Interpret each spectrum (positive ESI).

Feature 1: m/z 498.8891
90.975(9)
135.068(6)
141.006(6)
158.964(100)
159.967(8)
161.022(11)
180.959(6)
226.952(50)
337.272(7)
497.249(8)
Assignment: Likely inorganic or metal-containing ion. Retention time: 2796 s.

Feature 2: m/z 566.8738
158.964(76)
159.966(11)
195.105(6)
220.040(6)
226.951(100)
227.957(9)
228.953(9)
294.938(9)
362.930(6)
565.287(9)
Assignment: Likely inorganic or metal-containing ion. Retention time: 2799 s.

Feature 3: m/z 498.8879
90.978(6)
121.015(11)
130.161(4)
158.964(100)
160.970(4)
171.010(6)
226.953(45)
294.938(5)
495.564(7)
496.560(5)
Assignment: Likely inorganic or metal-containing ion. Retention time: 2797 s.

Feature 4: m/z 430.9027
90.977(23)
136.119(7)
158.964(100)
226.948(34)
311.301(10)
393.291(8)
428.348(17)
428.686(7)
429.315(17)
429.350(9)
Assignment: Likely inorganic or metal-containing ion. Retention time: 2797 s.

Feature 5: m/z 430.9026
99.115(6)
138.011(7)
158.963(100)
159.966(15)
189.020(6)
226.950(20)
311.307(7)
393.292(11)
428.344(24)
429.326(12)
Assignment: Likely inorganic or metal-containing ion. Retention time: 2800 s.

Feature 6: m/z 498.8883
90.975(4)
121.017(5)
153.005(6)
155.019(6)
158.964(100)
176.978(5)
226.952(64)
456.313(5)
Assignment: Likely inorganic or metal-containing ion. Retention time: 2800 s.

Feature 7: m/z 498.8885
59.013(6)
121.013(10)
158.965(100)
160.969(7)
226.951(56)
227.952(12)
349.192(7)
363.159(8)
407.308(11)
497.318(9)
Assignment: Likely inorganic or metal-containing ion. Retention time: 2801 s.

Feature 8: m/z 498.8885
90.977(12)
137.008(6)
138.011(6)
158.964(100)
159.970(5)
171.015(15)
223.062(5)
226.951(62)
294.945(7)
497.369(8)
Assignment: Likely inorganic or metal-containing ion. Retention time: 2794 s.

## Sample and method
Organism: Pseudomonas aeruginosa
Mass spectrometer: maXis
Preparation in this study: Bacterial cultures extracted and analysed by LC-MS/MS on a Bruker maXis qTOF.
Sample: strain: PAO1; genotype: wild type
Project: Paeruginosa PAO1 - PhzF2 metabolomics
Accession: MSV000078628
